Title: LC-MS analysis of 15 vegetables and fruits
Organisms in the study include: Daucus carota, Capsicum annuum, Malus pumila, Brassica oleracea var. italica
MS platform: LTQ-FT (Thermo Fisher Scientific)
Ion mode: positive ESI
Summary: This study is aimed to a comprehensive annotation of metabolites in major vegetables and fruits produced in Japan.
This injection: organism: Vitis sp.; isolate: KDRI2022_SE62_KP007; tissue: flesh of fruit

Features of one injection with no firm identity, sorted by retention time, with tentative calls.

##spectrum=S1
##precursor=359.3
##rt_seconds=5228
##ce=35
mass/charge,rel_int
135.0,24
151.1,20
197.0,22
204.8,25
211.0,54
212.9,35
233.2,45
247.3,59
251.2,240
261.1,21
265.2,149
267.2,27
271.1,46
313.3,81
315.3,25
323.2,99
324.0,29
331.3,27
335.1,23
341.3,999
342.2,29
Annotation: Ion formula probably C23H35O3+. This spectrum alone may not be enough to confirm it.

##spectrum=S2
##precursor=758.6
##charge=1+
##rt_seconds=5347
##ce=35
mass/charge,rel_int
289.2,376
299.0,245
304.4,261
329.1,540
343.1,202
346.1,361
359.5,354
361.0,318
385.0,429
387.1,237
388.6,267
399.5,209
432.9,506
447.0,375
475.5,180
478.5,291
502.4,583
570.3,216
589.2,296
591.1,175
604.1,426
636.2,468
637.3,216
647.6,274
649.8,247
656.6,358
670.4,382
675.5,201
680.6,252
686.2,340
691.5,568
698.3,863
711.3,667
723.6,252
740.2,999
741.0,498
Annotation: Ion formula probably C42H81NO8P+. This spectrum alone may not be enough to confirm it.

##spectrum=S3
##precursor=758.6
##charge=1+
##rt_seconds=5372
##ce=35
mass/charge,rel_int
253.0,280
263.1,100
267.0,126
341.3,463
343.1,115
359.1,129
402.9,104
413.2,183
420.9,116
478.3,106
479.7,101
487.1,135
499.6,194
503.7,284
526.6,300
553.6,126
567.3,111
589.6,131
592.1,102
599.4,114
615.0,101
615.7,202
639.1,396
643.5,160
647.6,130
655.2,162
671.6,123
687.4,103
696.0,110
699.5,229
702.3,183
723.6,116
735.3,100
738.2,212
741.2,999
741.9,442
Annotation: Ion formula probably C42H81NO8P+. This spectrum alone may not be enough to confirm it.

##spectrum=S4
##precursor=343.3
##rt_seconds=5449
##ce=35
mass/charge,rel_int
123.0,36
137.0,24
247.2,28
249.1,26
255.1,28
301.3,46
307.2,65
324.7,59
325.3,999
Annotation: Ion formula probably C20H39O2S+. This spectrum alone may not be enough to confirm it.

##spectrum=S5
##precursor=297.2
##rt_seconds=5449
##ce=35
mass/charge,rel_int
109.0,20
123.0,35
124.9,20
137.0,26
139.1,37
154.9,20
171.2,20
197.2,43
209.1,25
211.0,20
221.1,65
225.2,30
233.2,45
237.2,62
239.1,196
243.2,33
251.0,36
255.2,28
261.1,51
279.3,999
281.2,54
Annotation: Ion formula probably C18H33O3+. This spectrum alone may not be enough to confirm it.

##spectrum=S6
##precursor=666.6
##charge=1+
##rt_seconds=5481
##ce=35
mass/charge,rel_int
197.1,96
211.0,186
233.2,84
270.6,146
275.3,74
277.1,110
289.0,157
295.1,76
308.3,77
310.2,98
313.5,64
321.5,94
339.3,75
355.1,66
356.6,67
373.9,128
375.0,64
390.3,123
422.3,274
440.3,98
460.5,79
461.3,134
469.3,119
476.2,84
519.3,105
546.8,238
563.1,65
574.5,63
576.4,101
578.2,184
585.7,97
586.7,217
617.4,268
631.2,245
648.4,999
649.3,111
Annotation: Ion formula probably C41H80NO5+. This spectrum alone may not be enough to confirm it.

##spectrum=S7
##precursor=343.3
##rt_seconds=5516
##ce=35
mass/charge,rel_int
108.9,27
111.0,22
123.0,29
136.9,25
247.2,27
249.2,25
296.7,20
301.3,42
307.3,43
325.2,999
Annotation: Ion formula probably C20H39O2S+. This spectrum alone may not be enough to confirm it.

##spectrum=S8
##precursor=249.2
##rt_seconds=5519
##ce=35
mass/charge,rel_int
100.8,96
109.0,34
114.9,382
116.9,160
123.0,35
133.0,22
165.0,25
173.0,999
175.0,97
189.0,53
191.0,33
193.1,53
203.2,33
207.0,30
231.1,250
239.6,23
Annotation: Ion formula probably C13H29O4+. This spectrum alone may not be enough to confirm it.

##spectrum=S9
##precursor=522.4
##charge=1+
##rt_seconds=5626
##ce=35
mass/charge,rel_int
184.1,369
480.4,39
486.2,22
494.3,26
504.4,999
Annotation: Ion formula probably C26H53NO7P+. This spectrum alone may not be enough to confirm it.

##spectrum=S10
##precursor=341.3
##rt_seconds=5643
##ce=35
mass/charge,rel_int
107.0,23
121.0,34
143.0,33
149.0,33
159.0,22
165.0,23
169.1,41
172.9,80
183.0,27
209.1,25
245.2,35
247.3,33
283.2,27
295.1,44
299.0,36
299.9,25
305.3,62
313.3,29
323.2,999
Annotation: Ion formula probably C23H33O2+. This spectrum alone may not be enough to confirm it.

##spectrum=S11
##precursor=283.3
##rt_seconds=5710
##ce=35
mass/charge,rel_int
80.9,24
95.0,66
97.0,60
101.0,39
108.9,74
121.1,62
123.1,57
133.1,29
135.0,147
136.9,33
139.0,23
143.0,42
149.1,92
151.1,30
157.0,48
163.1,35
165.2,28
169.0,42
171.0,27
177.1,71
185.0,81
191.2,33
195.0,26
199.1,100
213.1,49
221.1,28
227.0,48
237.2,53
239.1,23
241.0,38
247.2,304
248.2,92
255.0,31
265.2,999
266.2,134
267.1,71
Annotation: Ion formula probably C18H35O2+. This spectrum alone may not be enough to confirm it.

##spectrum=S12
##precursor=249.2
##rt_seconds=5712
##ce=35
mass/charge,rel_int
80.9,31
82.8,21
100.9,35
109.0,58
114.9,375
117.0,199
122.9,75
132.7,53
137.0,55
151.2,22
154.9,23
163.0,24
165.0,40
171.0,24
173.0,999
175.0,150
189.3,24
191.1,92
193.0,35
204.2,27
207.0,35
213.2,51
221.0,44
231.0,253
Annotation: Ion formula probably C13H29O4+. This spectrum alone may not be enough to confirm it.

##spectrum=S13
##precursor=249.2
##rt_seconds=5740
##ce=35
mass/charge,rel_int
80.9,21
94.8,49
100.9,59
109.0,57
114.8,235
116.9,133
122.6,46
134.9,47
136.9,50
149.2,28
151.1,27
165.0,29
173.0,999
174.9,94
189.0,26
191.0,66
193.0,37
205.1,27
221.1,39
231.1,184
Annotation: Ion formula probably C13H29O4+. This spectrum alone may not be enough to confirm it.

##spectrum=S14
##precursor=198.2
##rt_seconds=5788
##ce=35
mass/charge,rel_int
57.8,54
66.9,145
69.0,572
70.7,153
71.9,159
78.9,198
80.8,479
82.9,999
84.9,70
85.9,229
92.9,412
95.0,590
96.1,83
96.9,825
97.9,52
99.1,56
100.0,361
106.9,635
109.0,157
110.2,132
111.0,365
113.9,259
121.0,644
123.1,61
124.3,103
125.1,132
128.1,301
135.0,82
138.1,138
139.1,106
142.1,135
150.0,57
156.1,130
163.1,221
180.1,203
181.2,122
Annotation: Ion formula probably C12H24NO+. This spectrum alone may not be enough to confirm it.

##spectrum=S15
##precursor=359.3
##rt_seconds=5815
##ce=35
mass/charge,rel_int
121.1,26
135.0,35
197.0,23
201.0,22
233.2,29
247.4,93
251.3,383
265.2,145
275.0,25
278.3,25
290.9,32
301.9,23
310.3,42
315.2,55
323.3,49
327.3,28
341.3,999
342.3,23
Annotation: Ion formula probably C23H35O3+. This spectrum alone may not be enough to confirm it.

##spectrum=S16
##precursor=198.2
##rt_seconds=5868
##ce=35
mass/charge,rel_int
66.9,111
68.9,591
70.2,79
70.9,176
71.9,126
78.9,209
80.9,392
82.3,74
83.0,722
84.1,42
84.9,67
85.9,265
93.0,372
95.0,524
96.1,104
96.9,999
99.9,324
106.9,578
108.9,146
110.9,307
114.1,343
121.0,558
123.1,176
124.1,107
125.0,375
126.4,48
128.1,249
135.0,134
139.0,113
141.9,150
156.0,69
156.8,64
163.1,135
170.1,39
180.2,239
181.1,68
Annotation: Ion formula probably C12H24NO+. This spectrum alone may not be enough to confirm it.

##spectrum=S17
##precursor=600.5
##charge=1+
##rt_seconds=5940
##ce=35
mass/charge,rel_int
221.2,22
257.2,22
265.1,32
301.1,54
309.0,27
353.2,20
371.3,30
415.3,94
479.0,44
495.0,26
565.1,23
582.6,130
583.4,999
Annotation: Ion formula probably C30H66NO10+. This spectrum alone may not be enough to confirm it.
